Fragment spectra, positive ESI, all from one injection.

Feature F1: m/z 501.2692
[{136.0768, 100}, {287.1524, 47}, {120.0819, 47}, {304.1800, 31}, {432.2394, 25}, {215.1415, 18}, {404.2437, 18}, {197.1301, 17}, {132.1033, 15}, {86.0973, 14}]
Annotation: By mass alone: 132.1033 C6H14NO2+, 86.0973 C5H12N+. Retention time: 3.5 min.

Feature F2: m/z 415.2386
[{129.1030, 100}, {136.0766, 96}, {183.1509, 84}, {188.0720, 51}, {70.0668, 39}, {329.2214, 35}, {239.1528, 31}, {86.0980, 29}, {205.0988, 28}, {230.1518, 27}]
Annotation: Ion formula probably C22H31N4O4+. This scan alone may not settle the call. (p = 0.71). Retention time: 3.5 min.
Annotated peaks: 70.0668: C4H8N+ | 86.0980: C5H12N+ | 136.0766: C8H10NO+ | 183.1509: C10H19N2O+ | 188.0720: C11H10NO2+ | 205.0988: C11H13N2O2+ | 230.1518: C10H20N3O3+
Candidates for C22H30N4O4 [M+H]+, with the chance of each: CC(C)CC(NC(=O)C1CCCN1)C(=O)NC(Cc1c[nH]c2ccccc12)C(=O)O, p=0.17 | CCC(C)C(NC(=O)C1CCCN1)C(=O)NC(Cc1c[nH]c2ccccc12)C(=O)O, p=0.13 | not listed, p=0.70

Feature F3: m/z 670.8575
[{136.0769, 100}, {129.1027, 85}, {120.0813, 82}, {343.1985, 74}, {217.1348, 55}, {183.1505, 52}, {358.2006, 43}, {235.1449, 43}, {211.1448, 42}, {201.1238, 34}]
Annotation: No confident match or formula. Retention time: 3.8 min.

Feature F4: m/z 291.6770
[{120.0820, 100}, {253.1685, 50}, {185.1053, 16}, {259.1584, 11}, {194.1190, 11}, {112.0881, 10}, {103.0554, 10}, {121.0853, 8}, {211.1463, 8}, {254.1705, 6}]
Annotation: No confident match or formula. Retention time: 3.6 min.

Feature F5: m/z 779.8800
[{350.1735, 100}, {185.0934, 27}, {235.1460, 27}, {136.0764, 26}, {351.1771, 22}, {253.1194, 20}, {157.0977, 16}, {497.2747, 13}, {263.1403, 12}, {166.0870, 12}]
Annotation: Unassigned. Retention time: 3.8 min.

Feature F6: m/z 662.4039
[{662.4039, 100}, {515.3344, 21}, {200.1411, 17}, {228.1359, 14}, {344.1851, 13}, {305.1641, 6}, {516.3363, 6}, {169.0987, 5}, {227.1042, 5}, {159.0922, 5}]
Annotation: Ranked ion formulas (unconfirmed): C35H56N3O9+, score 0.11. Retention time: 3.5 min.

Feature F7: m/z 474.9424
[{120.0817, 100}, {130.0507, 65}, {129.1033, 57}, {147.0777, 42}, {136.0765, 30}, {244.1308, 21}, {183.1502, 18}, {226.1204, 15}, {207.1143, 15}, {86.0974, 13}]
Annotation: By mass alone: 130.0507 C5H8NO3+, 86.0974 C5H12N+. Retention time: 3.5 min.

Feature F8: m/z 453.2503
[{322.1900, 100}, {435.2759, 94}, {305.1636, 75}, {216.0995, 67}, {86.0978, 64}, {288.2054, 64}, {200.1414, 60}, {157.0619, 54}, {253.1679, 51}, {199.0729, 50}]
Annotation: By mass alone: 86.0978 C5H12N+. Retention time: 3.5 min.

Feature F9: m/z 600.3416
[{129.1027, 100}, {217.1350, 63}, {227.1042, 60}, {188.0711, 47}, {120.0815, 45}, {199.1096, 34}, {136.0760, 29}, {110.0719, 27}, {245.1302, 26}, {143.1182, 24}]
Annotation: Unknown. Retention time: 3.8 min.

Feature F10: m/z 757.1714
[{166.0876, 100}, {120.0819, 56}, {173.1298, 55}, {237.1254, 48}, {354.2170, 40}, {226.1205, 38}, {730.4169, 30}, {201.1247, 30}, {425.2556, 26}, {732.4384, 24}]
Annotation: Unassigned. Retention time: 3.7 min.

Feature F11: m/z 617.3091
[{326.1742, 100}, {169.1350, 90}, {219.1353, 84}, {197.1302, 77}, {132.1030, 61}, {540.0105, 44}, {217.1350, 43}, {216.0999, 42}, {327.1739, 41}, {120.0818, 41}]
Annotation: No confident match or formula. Retention time: 3.5 min.

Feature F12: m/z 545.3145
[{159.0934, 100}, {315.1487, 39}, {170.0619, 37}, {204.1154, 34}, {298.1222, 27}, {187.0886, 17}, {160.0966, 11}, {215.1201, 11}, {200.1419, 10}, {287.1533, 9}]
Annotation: Ion C27H41N6O6+, likely [M+H]+ of C27H40N6O6; structure open. This scan alone may not settle the call. (p = 0.82). Retention time: 3.7 min.
Annotated peaks: 159.0934: C10H11N2+ | 170.0619: C11H8NO+ | 187.0886: C11H11N2O+ | 215.1201: C13H15N2O+ | 315.1487: C16H19N4O3+
Candidates for C27H40N6O6 [M+H]+, with the chance of each: CC(C)CC(NC(=O)C(NC(=O)C(CCC(N)=O)NC(=O)C(N)Cc1c[nH]c2ccccc12)C(C)C)C(=O)O (in silico), p=0.10 | CCC(C)C(NC(=O)C(NC(=O)C(CCC(N)=O)NC(=O)C(N)Cc1c[nH]c2ccccc12)C(C)C)C(=O)O (in silico), p=0.05 | not listed, p=0.85

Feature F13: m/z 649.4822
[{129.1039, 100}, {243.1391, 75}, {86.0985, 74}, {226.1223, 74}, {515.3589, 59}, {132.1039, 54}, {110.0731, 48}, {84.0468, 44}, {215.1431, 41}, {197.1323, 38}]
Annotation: By mass alone: 132.1039 C6H14NO2+. Retention time: 3.9 min.

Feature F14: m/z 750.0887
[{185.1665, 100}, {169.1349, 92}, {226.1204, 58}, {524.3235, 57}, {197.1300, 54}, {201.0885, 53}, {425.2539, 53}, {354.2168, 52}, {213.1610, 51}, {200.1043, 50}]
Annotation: Unassigned. Retention time: 3.5 min.

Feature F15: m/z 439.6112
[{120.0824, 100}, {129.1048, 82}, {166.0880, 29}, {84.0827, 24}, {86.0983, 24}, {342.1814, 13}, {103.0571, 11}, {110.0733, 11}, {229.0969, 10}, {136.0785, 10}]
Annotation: Unknown. Retention time: 3.9 min.

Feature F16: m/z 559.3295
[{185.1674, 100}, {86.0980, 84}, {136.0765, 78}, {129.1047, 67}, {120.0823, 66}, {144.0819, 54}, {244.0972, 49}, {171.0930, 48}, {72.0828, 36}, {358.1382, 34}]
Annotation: By mass alone: 144.0819 C10H10N+, 86.0980 C5H12N+. Retention time: 3.8 min.

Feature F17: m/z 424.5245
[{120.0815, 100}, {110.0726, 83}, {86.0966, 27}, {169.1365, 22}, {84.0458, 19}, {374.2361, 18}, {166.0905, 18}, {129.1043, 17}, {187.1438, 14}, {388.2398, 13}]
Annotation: By mass alone: 86.0966 C5H12N+, 84.0458 C4H6NO+. Retention time: 3.5 min.

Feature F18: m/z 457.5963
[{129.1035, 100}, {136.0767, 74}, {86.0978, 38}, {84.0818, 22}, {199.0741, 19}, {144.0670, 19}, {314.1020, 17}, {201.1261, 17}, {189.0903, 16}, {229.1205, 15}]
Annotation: By mass alone: 86.0978 C5H12N+, 84.0818 C5H10N+. Retention time: 3.6 min.

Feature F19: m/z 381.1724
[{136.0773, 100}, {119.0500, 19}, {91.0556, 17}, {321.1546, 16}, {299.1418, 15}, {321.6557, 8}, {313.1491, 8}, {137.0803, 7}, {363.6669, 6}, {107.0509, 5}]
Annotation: By mass alone: 136.0773 C8H10NO+, 91.0556 C7H7+. Retention time: 3.6 min.

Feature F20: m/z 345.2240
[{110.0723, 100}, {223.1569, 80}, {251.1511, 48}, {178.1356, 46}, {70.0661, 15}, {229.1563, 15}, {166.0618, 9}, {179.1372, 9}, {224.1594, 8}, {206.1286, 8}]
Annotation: Reads as magnesium adduct ion (MgC13H34N2O5Na+). (p = 0.51). Retention time: 3.7 min.

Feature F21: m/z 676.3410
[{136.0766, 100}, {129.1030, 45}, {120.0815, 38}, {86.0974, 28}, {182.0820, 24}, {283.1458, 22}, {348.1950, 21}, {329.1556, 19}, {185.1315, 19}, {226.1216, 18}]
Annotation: By mass alone: 86.0974 C5H12N+. Retention time: 3.7 min.

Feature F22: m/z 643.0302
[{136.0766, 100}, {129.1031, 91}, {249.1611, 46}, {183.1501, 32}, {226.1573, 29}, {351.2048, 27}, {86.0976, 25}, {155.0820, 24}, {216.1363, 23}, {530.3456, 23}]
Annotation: By mass alone: 86.0976 C5H12N+. Retention time: 3.8 min.

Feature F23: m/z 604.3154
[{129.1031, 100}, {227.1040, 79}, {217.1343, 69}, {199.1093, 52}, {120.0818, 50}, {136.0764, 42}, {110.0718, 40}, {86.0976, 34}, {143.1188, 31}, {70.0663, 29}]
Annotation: By mass alone: 86.0976 C5H12N+, 70.0663 C4H8N+. Retention time: 3.8 min.

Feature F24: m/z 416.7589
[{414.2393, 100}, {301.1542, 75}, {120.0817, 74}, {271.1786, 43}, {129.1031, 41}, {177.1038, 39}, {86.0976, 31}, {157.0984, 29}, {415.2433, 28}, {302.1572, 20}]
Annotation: By mass alone: 86.0976 C5H12N+. Retention time: 3.8 min.

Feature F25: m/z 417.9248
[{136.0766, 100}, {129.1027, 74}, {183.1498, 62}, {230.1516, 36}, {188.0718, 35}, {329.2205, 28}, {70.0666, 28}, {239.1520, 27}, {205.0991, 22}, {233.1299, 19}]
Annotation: By mass alone: 70.0666 C4H8N+. Retention time: 3.5 min.

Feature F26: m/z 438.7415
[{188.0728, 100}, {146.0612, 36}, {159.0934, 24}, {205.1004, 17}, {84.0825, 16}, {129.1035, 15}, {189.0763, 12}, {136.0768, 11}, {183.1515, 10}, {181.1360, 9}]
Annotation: By mass alone: 84.0825 C5H10N+. Retention time: 3.6 min.

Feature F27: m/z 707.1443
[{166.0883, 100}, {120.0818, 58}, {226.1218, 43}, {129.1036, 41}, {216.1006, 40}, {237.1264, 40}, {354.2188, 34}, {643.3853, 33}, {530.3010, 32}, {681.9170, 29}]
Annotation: No annotation. Retention time: 3.6 min.

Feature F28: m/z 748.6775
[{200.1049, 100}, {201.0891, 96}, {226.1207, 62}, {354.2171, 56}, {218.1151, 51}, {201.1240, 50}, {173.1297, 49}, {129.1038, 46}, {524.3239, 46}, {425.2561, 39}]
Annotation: Not annotated. Retention time: 3.6 min.

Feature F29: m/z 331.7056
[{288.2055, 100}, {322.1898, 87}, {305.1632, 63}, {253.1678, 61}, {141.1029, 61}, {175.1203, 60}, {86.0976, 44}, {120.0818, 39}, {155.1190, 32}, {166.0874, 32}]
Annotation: By mass alone: 86.0976 C5H12N+. Retention time: 3.5 min.

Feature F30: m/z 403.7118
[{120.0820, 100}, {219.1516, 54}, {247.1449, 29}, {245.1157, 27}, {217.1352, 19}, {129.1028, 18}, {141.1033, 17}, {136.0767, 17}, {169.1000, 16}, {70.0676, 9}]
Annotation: Not annotated. Retention time: 3.7 min.

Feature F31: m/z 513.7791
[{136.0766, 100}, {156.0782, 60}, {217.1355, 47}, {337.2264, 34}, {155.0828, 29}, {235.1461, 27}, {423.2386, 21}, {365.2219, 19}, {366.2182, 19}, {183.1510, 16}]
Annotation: No annotation. Retention time: 3.5 min.

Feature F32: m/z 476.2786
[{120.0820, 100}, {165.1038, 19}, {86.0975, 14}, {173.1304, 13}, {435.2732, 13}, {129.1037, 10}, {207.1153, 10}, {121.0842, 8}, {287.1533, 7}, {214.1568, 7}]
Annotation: By mass alone: 86.0975 C5H12N+. Ranked ion formulas (unconfirmed): C25H38N3O6+, score 0.14. Retention time: 3.8 min.

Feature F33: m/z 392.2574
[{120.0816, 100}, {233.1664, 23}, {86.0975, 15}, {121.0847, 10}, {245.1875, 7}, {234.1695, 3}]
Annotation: Tentatively Phe-Leu-Ile, CCC(C)C(NC(=O)C(CC(C)C)NC(=O)C(N)Cc1ccccc1)C(=O)O or a related isomer (C21H33N3O4, [M+H]+). Class: Polypeptides. (p = 0.53). Retention time: 3.8 min.
Annotated peaks: 86.0975: C5H12N+ | 233.1664: C14H21N2O+ | 245.1875: C12H25N2O3+

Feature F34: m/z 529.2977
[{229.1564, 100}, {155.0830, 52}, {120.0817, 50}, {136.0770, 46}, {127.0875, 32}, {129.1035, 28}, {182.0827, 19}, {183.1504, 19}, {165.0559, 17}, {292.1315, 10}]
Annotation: Ranked ion formulas (unconfirmed): C26H45N2O7S+, score 0.12. Retention time: 3.7 min.

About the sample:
Organism or sample type: Mus musculus
Acquired on: impact
Study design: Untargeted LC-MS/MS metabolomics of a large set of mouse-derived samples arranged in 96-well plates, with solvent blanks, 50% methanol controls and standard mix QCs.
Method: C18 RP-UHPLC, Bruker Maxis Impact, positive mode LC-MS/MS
Keywords: GNPS, Metabolomics, mus musculus
